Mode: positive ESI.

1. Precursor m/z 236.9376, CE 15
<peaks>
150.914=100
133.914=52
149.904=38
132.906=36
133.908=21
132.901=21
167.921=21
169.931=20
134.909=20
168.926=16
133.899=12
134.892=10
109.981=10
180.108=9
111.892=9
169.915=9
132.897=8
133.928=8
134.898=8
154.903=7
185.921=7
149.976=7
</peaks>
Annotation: Reads as inorganic or metal-containing ion. A better scan would help confirm this. The spectrum may be mixed. tR 0.3 min.

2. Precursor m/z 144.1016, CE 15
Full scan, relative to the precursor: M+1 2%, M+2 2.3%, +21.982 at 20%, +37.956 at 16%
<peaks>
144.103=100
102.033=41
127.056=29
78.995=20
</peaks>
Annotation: Tentative composition C7H14NO2+. A better scan would help confirm this. tR 0.1 min.

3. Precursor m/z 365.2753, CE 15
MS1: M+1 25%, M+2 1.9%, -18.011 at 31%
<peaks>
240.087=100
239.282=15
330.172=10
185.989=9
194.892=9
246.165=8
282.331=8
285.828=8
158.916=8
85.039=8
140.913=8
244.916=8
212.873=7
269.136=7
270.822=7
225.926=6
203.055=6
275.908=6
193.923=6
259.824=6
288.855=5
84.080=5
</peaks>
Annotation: Fragments with one fitting formula: 85.039 C3H5N2O+, 84.080 C5H10N+. tR 0.5 min.

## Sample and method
Mass spectrometer: Waters SYNAPT G2-S
